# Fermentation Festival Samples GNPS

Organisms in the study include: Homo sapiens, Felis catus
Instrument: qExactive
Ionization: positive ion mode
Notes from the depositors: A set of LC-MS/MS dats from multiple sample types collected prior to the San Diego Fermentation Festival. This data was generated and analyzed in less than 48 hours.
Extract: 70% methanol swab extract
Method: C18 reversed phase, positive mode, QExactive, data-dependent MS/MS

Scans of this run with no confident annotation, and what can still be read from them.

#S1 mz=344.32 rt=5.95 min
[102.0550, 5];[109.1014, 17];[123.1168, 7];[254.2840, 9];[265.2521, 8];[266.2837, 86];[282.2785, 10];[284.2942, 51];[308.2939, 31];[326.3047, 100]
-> Fragments with one fitting formula: 123.1168 C9H15+, 109.1014 C8H13+, 102.0550 C4H8NO2+.

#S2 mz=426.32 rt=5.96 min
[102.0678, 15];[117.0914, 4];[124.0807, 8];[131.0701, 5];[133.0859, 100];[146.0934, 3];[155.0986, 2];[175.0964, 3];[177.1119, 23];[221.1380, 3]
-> Fragments with one fitting formula: 133.0859 C6H13O3+, 131.0701 C6H11O3+. Possible markers: 133.0859 (polyethylene glycol unit).

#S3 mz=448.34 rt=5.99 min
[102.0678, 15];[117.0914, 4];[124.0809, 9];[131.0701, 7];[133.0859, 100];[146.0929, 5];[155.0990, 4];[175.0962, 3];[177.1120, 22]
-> Fragments with one fitting formula: 133.0859 C6H13O3+, 131.0701 C6H11O3+. Possible markers: 133.0859 (polyethylene glycol unit).

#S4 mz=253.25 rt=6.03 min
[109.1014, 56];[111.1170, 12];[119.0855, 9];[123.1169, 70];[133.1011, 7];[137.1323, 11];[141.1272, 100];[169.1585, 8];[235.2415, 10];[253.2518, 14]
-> Unassigned.

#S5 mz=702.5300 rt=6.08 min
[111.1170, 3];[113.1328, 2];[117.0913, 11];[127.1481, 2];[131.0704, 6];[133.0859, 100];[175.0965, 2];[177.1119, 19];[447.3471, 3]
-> Fragments with one fitting formula: 133.0859 C6H13O3+, 131.0704 C6H11O3+, 117.0913 C6H13O2+. Possible markers: 133.0859 (polyethylene glycol unit).

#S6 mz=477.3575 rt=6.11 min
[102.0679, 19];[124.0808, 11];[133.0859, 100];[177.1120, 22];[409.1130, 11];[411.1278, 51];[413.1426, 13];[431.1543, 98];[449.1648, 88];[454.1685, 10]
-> Fragments with one fitting formula: 133.0859 C6H13O3+. Possible markers: 133.0859 (polyethylene glycol unit).

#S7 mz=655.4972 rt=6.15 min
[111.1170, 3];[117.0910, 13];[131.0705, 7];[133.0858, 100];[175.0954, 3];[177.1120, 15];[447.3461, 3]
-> Fragments with one fitting formula: 133.0858 C6H13O3+, 131.0705 C6H11O3+, 117.0910 C6H13O2+. Possible markers: 133.0858 (polyethylene glycol unit).

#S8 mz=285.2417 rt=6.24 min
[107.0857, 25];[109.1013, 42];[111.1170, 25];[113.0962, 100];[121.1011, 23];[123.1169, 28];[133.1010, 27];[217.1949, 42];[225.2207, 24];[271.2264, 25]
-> Fragments with one fitting formula: 123.1169 C9H15+, 113.0962 C7H13O+, 111.1170 C8H15+, 109.1013 C8H13+.

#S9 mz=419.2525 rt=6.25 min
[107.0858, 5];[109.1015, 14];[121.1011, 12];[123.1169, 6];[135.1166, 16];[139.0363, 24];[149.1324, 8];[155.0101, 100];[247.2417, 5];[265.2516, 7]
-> Fragments with one fitting formula: 149.1324 C11H17+, 135.1166 C10H15+, 123.1169 C9H15+, 109.1015 C8H13+.

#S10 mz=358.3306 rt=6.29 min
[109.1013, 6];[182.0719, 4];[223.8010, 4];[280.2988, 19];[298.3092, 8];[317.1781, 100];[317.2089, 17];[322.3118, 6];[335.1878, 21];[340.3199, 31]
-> Fragments with one fitting formula: 109.1013 C8H13+.

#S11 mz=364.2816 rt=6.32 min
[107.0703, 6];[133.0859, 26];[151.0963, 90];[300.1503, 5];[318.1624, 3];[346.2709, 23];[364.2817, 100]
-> Fragments with one fitting formula: 133.0859 C6H13O3+, 107.0703 C4H11O3+. Possible markers: 133.0859 (polyethylene glycol unit).

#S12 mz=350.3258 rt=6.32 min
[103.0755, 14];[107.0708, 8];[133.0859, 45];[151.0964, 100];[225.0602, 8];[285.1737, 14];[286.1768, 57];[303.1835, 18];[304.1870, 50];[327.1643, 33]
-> Fragments with one fitting formula: 133.0859 C6H13O3+, 107.0708 C4H11O3+, 103.0755 C5H11O2+. Possible markers: 133.0859 (polyethylene glycol unit).

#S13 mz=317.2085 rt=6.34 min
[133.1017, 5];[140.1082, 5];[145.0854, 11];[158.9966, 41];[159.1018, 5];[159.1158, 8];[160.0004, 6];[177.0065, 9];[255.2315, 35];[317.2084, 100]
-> Fragments with one fitting formula: 159.1018 C8H15O3+, 133.1017 C10H13+.

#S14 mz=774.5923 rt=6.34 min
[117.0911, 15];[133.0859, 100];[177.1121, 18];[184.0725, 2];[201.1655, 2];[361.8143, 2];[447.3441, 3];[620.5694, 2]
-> Fragments with one fitting formula: 133.0859 C6H13O3+, 117.0911 C6H13O2+. Possible markers: 133.0859 (polyethylene glycol unit).

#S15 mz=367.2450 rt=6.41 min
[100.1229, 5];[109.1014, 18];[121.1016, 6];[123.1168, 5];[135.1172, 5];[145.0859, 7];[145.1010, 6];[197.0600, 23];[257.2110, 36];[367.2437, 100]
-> Fragments with one fitting formula: 145.1010 C11H13+, 145.0859 C7H13O3+, 135.1172 C10H15+, 123.1168 C9H15+, 109.1014 C8H13+.

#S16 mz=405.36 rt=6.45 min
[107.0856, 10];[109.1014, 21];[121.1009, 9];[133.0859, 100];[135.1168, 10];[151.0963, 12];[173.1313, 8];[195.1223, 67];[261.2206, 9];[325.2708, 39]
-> Fragments with one fitting formula: 135.1168 C10H15+, 133.0859 C6H13O3+, 109.1014 C8H13+, 107.0856 C8H11+. Possible markers: 133.0859 (polyethylene glycol unit).

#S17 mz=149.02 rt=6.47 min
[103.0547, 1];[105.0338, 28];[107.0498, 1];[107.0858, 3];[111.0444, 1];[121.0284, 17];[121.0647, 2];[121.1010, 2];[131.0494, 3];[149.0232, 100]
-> Unassigned.

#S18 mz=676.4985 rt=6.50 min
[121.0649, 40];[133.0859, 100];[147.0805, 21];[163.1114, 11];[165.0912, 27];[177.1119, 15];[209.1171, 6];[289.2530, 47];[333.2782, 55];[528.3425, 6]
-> Fragments with one fitting formula: 133.0859 C6H13O3+, 121.0649 C8H9O+. Possible markers: 133.0859 (polyethylene glycol unit).

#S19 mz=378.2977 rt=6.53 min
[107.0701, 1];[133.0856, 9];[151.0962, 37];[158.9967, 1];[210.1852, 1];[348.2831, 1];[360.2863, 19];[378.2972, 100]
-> No annotation.

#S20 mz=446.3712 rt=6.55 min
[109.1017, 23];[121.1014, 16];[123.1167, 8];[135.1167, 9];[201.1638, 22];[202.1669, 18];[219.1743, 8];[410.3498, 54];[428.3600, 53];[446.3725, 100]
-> Tentative composition C29H49O3+. The selected precursor is its M+1 isotope peak.

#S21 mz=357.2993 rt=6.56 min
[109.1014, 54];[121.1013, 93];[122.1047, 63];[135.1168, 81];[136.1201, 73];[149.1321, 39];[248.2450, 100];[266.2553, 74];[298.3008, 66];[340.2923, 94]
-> Fragments with one fitting formula: 149.1321 C11H17+, 135.1168 C10H15+, 109.1014 C8H13+.

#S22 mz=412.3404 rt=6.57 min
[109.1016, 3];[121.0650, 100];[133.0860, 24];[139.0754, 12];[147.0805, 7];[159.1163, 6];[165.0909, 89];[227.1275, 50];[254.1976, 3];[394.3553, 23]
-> Fragments with one fitting formula: 159.1163 C12H15+, 133.0860 C6H13O3+, 121.0650 C8H9O+. Possible markers: 133.0860 (polyethylene glycol unit).

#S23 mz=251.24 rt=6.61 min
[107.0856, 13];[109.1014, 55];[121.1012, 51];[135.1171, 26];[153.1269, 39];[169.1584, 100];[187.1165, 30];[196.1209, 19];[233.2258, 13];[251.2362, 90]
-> No confident match or formula.

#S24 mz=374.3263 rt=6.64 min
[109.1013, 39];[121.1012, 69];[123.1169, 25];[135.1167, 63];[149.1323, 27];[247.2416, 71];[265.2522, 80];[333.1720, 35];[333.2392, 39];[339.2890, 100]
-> Fragments with one fitting formula: 149.1323 C11H17+, 135.1167 C10H15+, 123.1169 C9H15+, 109.1013 C8H13+.

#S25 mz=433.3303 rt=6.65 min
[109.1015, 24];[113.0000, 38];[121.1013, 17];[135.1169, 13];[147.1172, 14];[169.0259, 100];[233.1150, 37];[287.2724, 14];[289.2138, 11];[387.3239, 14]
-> Fragments with one fitting formula: 147.1172 C11H15+, 135.1169 C10H15+, 109.1015 C8H13+.

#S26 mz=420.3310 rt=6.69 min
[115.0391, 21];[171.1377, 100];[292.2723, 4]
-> Fragments with one fitting formula: 115.0391 C5H7O3+.

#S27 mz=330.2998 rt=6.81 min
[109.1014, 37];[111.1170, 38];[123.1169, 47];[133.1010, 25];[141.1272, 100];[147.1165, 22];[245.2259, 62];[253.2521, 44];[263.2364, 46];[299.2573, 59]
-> Fragments with one fitting formula: 141.1272 C9H17O+, 123.1169 C9H15+, 111.1170 C8H15+, 109.1014 C8H13+.

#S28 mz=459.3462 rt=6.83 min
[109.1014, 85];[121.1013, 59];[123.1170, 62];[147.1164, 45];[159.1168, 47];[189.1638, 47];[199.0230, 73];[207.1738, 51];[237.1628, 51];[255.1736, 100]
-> Fragments with one fitting formula: 159.1168 C12H15+, 147.1164 C11H15+, 123.1170 C9H15+, 109.1014 C8H13+.

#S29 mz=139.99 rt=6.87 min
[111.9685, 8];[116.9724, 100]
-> Reads as inorganic or metal-containing ion. A better scan would help confirm this.

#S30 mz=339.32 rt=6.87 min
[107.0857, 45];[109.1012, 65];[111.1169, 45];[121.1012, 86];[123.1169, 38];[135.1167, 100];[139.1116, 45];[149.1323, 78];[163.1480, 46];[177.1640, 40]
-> Fragments with one fitting formula: 139.1116 C9H15O+, 135.1167 C10H15+, 123.1169 C9H15+, 111.1169 C8H15+, 109.1012 C8H13+, 107.0857 C8H11+.

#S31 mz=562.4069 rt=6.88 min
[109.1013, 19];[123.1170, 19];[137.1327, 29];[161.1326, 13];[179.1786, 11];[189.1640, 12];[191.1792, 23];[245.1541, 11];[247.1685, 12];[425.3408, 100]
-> Fragments with one fitting formula: 161.1326 C12H17+, 137.1327 C10H17+, 123.1170 C9H15+, 109.1013 C8H13+.

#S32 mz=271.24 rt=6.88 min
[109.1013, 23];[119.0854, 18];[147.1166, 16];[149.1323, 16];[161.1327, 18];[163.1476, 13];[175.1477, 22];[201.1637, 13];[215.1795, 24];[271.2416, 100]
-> Fragments with one fitting formula: 163.1476 C12H19+, 149.1323 C11H17+, 147.1166 C11H15+, 119.0854 C9H11+, 109.1013 C8H13+.

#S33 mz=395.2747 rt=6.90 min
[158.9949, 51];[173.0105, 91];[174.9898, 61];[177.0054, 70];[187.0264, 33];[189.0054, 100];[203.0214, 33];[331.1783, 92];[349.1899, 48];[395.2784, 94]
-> No annotation.

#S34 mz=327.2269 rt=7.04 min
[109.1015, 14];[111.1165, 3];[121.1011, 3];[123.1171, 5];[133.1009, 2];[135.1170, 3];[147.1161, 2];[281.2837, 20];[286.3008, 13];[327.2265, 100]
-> Fragments with one fitting formula: 147.1161 C11H15+, 135.1170 C10H15+, 133.1009 C10H13+, 123.1171 C9H15+, 111.1165 C8H15+, 109.1015 C8H13+.
